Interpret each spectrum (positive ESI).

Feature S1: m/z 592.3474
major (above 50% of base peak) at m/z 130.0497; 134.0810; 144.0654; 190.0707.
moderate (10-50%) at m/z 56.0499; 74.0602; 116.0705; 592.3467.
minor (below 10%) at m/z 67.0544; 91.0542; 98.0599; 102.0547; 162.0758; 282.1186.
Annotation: Formula candidates: C32H50NO9+ (100% of fragment height). If C32H50NO9+: main product ions: 282.1186 C10H20NO8+, 190.0707 C7H12NO5+, 162.0758 C6H12NO4+. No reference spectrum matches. Observed at 6.2 min.

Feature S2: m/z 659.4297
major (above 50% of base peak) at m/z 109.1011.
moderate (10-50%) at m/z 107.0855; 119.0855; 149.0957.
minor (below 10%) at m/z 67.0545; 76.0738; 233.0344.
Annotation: Tentatively Fucoxanthin, CC(=O)OC1CC(C)(C)C(=C=CC(C)=CC=CC(C)=CC=CC=C(C)C=CC=C(C)C(=O)CC23OC2(C)CC(O)CC3(C)C)C(C)(O)C1 (C42H58O6, [M+H]+). Observed at 7.9 min.
Structure candidates for C42H58O6 [M+H]+, most likely first: Fucoxanthin, CC(=O)OC1CC(C)(C)C(=C=CC(C)=CC=CC(C)=CC=CC=C(C)C=CC=C(C)C(=O)CC23OC2(C)CC(O)CC3(C)C)C(C)(O)C1: 51% | CC(=O)OC1CC(O)C(=C=C(C)C(C)=CC=CC(C)=CC=CC=C(C)C=CC=C(C)C(=O)CC23OC2(C)CC(O)CC3(C)C)C(C)(C)C1: 8% | not listed: 41%
Annotated peaks: 149.0957 C10H13O+ | 119.0855 C9H11+ | 109.1011 C8H13+ | 107.0855 C8H11+ | 67.0545 C5H7+

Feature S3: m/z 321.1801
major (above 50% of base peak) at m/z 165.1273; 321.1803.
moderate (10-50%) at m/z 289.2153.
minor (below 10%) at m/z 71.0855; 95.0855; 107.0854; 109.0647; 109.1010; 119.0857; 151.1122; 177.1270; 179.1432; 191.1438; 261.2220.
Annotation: Low-mass fragments fit 165.1273 C11H17O+, 119.0857 C9H11+, 109.1010 C8H13+, 109.0647 C7H9O+, 107.0854 C8H11+, 95.0855 C7H11+, 71.0855 C5H11+. No formula scored well. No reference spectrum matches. Observed at 7.1 min.

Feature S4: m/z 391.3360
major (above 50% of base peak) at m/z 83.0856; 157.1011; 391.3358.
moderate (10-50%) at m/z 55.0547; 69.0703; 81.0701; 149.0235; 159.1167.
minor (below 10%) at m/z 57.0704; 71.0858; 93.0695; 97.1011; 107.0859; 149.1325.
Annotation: Best ion formula, uncertain: C29H43+. Another ion of the same compound would help confirm this. Observed at 7.4 min.
Annotated peaks: 391.3358 precursor | 159.1167 C12H15+ | 157.1011 C12H13+ | 149.1325 C11H17+ | 107.0859 C8H11+ | 97.1011 C7H13+ | 93.0695 C7H9+ | 83.0856 C6H11+ | 81.0701 C6H9+ | 71.0858 C5H11+ | 69.0703 C5H9+ | 57.0704 C4H9+ | 55.0547 C4H7+

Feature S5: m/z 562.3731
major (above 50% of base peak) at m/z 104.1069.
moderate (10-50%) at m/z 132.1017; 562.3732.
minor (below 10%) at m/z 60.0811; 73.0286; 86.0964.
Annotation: [M+H]+ of C32H51NO7; a weak lead is LDGCC 22:6, CCC=CCC=CCC=CCC=CCC=CCC=CCCC(=O)OCC(O)COC(OCC[N+](C)(C)C)C(=O)[O-] or something close to it. Likely class: Glycerolipids. Observed at 6.3 min.
Structure candidates for C32H51NO7 [M+H]+, most likely first: LDGCC 22:6, CCC=CCC=CCC=CCC=CCC=CCC=CCCC(=O)OCC(O)COC(OCC[N+](C)(C)C)C(=O)[O-]: 66% | CCC=CCC=CCC=CCC=CCC=CCC=CCCC(=O)OC(CO)COC(OCC[N+](C)(C)C)C(=O)[O-] (in silico): 3% | not listed: 31%
Annotated peaks: 562.3732 precursor | 132.1017 C6H14NO2+ | 104.1069 C5H14NO+ | 86.0964 C5H12N+ | 60.0811 C3H10N+

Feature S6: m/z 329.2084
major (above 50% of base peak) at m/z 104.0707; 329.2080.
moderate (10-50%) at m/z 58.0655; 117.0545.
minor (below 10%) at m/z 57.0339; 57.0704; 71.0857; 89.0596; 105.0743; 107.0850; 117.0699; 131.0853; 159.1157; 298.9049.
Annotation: Best ion formula, uncertain: C19H30NaO3+. This scan alone may not settle the call. Observed at 6.7 min.

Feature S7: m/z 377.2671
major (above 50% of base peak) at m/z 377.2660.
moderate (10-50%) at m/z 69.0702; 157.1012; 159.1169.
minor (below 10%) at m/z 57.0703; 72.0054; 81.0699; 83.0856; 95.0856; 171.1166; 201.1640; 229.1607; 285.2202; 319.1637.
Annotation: Low-mass fragments fit 171.1166 C13H15+, 159.1169 C12H15+, 157.1012 C12H13+, 95.0856 C7H11+, 83.0856 C6H11+, 81.0699 C6H9+, 69.0702 C5H9+, 57.0703 C4H9+. No formula scored well. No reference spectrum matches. Observed at 7.0 min.

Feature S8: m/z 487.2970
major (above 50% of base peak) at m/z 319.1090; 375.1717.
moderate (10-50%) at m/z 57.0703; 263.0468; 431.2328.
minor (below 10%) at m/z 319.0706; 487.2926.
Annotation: Tentatively CC(C)(C)c1cc2c(c(C(C)(C)C)c1)OP(=O)(O)Oc1c(cc(C(C)(C)C)cc1C(C)(C)C)C2 (C29H43O4P, [M+H]+). Likely class: Organic phosphoric acids and derivatives. Observed at 7.3 min.
Structure candidates for C29H43O4P [M+H]+, most likely first: CC(C)(C)c1cc2c(c(C(C)(C)C)c1)OP(=O)(O)Oc1c(cc(C(C)(C)C)cc1C(C)(C)C)C2: 53% | CC(C)(C)c1ccc2c(C(C)(C)C)c1Cc1c(C(C)(C)C)ccc(c1C(C)(C)C)OP(=O)(O)O2: 4% | COP1(=O)Oc2c(cc(C(C)(C)C)cc2C(C)(C)C)-c2cc(C(C)(C)C)cc(C(C)(C)C)c2O1: 4% | CC(C)(C)c1cc2c(c(C(C)(C)C)c1)Cc1c(cc(C(C)(C)C)cc1C(C)(C)C)OP(=O)(O)O2: 4% | not listed: 35%
Annotated peaks: 487.2926 precursor | 375.1717 C21H28O4P+ | 319.1090 C17H20O4P+ | 263.0468 C13H12O4P+ | 57.0703 C4H9+

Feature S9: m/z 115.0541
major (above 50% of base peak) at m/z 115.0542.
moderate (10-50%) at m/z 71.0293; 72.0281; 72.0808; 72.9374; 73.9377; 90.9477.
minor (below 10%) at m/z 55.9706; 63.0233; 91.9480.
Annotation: Low-mass fragments fit 63.0233 C5H3+. No formula scored well. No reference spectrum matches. Observed at 7.4 min.

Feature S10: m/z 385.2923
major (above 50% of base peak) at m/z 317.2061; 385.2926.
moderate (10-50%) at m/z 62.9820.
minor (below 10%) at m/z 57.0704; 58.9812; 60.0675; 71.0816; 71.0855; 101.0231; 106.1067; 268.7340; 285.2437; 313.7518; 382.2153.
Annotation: Ion formula C20H42NaO5+; adduct and structure open. Another ion of the same compound would help confirm this. Observed at 7.2 min.

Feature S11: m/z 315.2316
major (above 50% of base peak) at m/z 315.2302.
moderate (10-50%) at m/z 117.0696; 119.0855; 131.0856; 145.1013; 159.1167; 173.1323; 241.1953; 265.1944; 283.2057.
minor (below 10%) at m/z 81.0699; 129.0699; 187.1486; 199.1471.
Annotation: Tentatively the lipid FA 20:5;O methyl ester (C21H32O3, [M+H-H2O]+). Observed at 7.1 min.
Annotated peaks: 315.2302 precursor | 283.2057 C20H27O+ (loss of CH4O) | 265.1944 C20H25+ (loss of CH6O2) | 241.1953 C18H25+ (loss of C3H6O2) | 199.1471 C15H19+ | 187.1486 C14H19+ | 173.1323 C13H17+ | 159.1167 C12H15+ | 145.1013 C11H13+ | 131.0856 C10H11+ | 129.0699 C10H9+ | 119.0855 C9H11+ | 117.0696 C9H9+ | 81.0699 C6H9+

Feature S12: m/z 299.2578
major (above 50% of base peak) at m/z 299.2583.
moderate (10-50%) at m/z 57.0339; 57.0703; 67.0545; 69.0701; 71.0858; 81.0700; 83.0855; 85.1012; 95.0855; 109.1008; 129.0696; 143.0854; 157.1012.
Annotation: Probably MG 15:0, C18H36O4, as [M+H-H2O]+. Observed at 6.3 min.
Annotated peaks: 299.2583 precursor | 109.1008 C8H13+ | 95.0855 C7H11+ | 85.1012 C6H13+ | 83.0855 C6H11+ | 81.0700 C6H9+ | 71.0858 C5H11+ | 69.0701 C5H9+ | 67.0545 C5H7+ | 57.0703 C4H9+ | 57.0339 C3H5O+

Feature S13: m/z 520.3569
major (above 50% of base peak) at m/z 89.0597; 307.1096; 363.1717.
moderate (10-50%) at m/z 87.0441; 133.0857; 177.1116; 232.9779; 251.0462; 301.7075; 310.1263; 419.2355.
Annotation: Best ion formula, uncertain: C30H51NO4P+. Observed at 7.5 min.
Annotated peaks: 419.2355 C24H36O4P+ | 363.1717 C20H28O4P+ | 307.1096 C16H20O4P+ | 251.0462 C12H12O4P+

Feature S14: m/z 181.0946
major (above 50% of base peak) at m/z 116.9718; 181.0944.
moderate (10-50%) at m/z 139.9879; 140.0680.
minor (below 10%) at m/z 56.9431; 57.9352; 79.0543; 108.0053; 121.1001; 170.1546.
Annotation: Best ion formula, uncertain: C7H14N2NaO2+. Some main peaks are unassigned, so the spectrum may be mixed. Observed at 7.8 min.

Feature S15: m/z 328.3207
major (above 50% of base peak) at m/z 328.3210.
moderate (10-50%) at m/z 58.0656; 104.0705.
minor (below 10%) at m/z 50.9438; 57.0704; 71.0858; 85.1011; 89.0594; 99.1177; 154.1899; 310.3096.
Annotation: [M+H]+ of C20H41NO2; probably carboxymethyl-hexadecyl-dimethylazanium, CCCCCCCCCCCCCCCC[N+](C)(C)CC(=O)[O-] or a near isomer. Likely class: Carboxylic acids and derivatives. Observed at 6.7 min.
Structure candidates for C20H41NO2 [M+H]+, most likely first: carboxymethyl-hexadecyl-dimethylazanium, CCCCCCCCCCCCCCCC[N+](C)(C)CC(=O)[O-]: 81% | not listed: 19%
Annotated peaks: 328.3210 precursor | 310.3096 C20H40NO+ (loss of H2O) | 104.0705 C4H10NO2+ | 85.1011 C6H13+ | 71.0858 C5H11+ | 58.0656 C3H8N+ | 57.0704 C4H9+

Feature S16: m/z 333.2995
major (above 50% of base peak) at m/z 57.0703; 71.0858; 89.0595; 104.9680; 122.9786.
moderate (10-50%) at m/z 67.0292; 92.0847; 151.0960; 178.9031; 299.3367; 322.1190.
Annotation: [M+H]+ of C19H40O4; a weak lead is 2-[2-(2-tridecoxyethoxy)ethoxy]ethanol, CCCCCCCCCCCCCOCCOCCOCCO or something close to it. Likely class: Organooxygen compounds. This scan alone may not settle the call. Observed at 7.4 min.
Structure candidates for C19H40O4 [M+H]+, most likely first: 2-[2-(2-tridecoxyethoxy)ethoxy]ethanol, CCCCCCCCCCCCCOCCOCCOCCO: 59% | 2-[2-[2-(11-methyldodecoxy)ethoxy]ethoxy]ethanol, CC(C)CCCCCCCCCCOCCOCCOCCO: 4% | not listed: 37%
Annotated peaks: 151.0960 C6H15O4+ | 71.0858 C5H11+ | 57.0703 C4H9+

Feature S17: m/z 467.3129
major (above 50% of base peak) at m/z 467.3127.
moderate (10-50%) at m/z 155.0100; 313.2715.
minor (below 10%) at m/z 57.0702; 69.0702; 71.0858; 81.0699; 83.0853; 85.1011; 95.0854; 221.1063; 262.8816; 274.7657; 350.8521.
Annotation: Best ion formula, uncertain: C28H44NaO4+. Another ion of the same compound would help confirm this. Observed at 6.7 min.
Annotated peaks: 467.3127 precursor | 95.0854 C7H11+ | 85.1011 C6H13+ | 83.0853 C6H11+ | 81.0699 C6H9+ | 71.0858 C5H11+ | 69.0702 C5H9+ | 57.0702 C4H9+

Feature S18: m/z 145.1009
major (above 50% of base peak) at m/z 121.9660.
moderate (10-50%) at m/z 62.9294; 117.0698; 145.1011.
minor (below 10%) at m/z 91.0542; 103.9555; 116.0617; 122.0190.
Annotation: Ion formula C11H13+; adduct and structure open. This scan alone may not settle the call. Some main peaks are unassigned, so the spectrum may be mixed. Observed at 7.4 min.

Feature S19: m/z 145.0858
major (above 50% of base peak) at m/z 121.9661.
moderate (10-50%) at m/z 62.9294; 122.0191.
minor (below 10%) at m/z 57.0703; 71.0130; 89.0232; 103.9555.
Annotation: Ion formula C7H13O3+; adduct and structure open. This scan alone may not settle the call. Some main peaks are unassigned, so the spectrum may be mixed. Observed at 7.3 min.

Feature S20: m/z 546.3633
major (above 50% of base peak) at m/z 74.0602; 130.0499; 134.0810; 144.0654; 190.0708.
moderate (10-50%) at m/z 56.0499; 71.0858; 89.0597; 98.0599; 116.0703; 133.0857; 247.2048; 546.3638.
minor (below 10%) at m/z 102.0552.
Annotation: Best ion formula, uncertain: C28H52NO9+. Observed at 6.9 min.
Annotated peaks: 546.3638 precursor | 247.2048 C17H27O+ | 190.0708 C7H12NO5+ | 144.0654 C6H10NO3+ | 134.0810 C5H12NO3+ | 133.0857 C6H13O3+ | 130.0499 C5H8NO3+ | 116.0703 C5H10NO2+ | 102.0552 C4H8NO2+ | 98.0599 C5H8NO+ | 89.0597 C4H9O2+ | 74.0602 C3H8NO+ | 71.0858 C5H11+ | 56.0499 C3H6N+

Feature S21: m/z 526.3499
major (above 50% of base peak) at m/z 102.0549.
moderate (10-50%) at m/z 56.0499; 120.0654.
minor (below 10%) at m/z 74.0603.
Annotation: Best ion formula, uncertain: C25H53NO8P+. Another ion of the same compound would help confirm this. Observed at 7.0 min.
Annotated peaks: 120.0654 C4H10NO3+ | 102.0549 C4H8NO2+ | 56.0499 C3H6N+

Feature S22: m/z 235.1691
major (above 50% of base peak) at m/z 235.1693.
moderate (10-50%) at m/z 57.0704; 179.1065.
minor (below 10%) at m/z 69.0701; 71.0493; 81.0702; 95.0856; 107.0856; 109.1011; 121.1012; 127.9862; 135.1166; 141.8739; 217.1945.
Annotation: Likely 3,5-Ditert-butyl-4-hydroxybenzaldehyde, CC(C)(C)c1cc(C=O)cc(C(C)(C)C)c1O (C15H22O2, [M+H]+). Observed at 6.4 min.
Structure candidates for C15H22O2 [M+H]+, most likely first: 3,5-Ditert-butyl-4-hydroxybenzaldehyde, CC(C)(C)c1cc(C=O)cc(C(C)(C)C)c1O: 84% | 3,5-Di-tert-butylsalicylaldehyde, CC(C)(C)c1cc(C=O)c(O)c(C(C)(C)C)c1: 6% | not listed: 10%
Annotated peaks: 235.1693 precursor | 179.1065 C11H15O2+ (loss of C4H8) | 135.1166 C10H15+ | 121.1012 C9H13+ | 109.1011 C8H13+ | 107.0856 C8H11+ | 95.0856 C7H11+ | 81.0702 C6H9+ | 71.0493 C4H7O+ | 69.0701 C5H9+ | 57.0704 C4H9+

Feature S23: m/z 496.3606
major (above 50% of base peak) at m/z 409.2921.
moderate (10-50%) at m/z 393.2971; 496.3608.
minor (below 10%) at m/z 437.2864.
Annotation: Best ion formula, uncertain: C26H51NNaO6+. This scan alone may not settle the call. Observed at 6.6 min.
Annotated peaks: 496.3608 precursor | 409.2921 C22H42NaO5+ (loss of C4H9NO) | 393.2971 C22H42NaO4+

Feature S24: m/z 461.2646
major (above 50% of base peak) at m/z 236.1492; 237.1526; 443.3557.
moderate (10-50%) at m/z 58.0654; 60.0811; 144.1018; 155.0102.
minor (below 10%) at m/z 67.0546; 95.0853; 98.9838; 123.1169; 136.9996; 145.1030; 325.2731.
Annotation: Best ion formula, uncertain: C25H37N2O6+. Observed at 6.3 min.
Annotated peaks: 236.1492 C10H22NO5+ | 144.1018 C7H14NO2+ | 123.1169 C9H15+ | 95.0853 C7H11+ | 67.0546 C5H7+ | 60.0811 C3H10N+ | 58.0654 C3H8N+

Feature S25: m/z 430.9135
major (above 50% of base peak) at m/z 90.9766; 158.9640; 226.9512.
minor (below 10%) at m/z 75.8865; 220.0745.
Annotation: Probably not a sample metabolite as such: salt cluster ion, C6H6O12Na7+. Observed at 7.9 min.

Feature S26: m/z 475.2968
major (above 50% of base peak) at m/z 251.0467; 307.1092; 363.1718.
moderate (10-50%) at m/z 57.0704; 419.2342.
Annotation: Tentatively bis(2,4-ditert-butylphenyl) hydrogen phosphate, CC(C)(C)c1ccc(OP(=O)(O)Oc2ccc(C(C)(C)C)cc2C(C)(C)C)c(C(C)(C)C)c1 (C28H43O4P, [M+H]+). Likely class: Organic phosphoric acids and derivatives. Observed at 7.6 min.
Structure candidates for C28H43O4P [M+H]+, most likely first: bis(2,4-ditert-butylphenyl) hydrogen phosphate, CC(C)(C)c1ccc(OP(=O)(O)Oc2ccc(C(C)(C)C)cc2C(C)(C)C)c(C(C)(C)C)c1: 59% | not listed: 41%
Annotated peaks: 419.2342 C24H36O4P+ (loss of C4H8) | 363.1718 C20H28O4P+ | 307.1092 C16H20O4P+ | 251.0467 C12H12O4P+ | 57.0704 C4H9+

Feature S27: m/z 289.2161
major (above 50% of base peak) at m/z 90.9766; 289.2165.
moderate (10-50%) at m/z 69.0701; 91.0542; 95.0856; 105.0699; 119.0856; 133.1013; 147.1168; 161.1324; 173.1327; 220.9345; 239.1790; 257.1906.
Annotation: Ion formula C19H29O2+; adduct and structure open. Observed at 6.7 min.
Annotated peaks: 289.2165 precursor | 257.1906 C18H25O+ (loss of CH4O) | 239.1790 C18H23+ (loss of CH6O2) | 173.1327 C13H17+ | 161.1324 C12H17+ | 147.1168 C11H15+ | 133.1013 C10H13+ | 119.0856 C9H11+ | 105.0699 C8H9+ | 95.0856 C7H11+ | 91.0542 C7H7+ | 69.0701 C5H9+

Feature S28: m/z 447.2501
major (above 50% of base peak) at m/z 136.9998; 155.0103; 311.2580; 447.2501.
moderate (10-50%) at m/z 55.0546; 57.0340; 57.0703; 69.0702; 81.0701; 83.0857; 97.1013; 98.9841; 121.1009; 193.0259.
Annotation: Low-mass fragments fit 121.1009 C9H13+, 97.1013 C7H13+, 83.0857 C6H11+, 81.0701 C6H9+, 69.0702 C5H9+, 57.0703 C4H9+, 57.0340 C3H5O+, 55.0546 C4H7+. Formula candidates: C22H40O7P+ (100% of fragment height). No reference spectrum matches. Observed at 6.3 min.

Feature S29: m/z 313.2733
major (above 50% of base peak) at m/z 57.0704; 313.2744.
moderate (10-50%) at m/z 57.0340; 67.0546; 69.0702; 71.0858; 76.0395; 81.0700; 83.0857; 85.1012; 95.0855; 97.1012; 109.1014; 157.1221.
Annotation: Probably MG 16:0, C19H38O4, as [M+H-H2O]+. Observed at 6.5 min.
Annotated peaks: 313.2744 precursor | 157.1221 C9H17O2+ | 109.1014 C8H13+ | 97.1012 C7H13+ | 95.0855 C7H11+ | 85.1012 C6H13+ | 83.0857 C6H11+ | 81.0700 C6H9+ | 71.0858 C5H11+ | 69.0702 C5H9+ | 67.0546 C5H7+ | 57.0704 C4H9+ | 57.0340 C3H5O+

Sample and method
Source given for the study: environmental samples
Mass spectrometer: Q Exactive
Study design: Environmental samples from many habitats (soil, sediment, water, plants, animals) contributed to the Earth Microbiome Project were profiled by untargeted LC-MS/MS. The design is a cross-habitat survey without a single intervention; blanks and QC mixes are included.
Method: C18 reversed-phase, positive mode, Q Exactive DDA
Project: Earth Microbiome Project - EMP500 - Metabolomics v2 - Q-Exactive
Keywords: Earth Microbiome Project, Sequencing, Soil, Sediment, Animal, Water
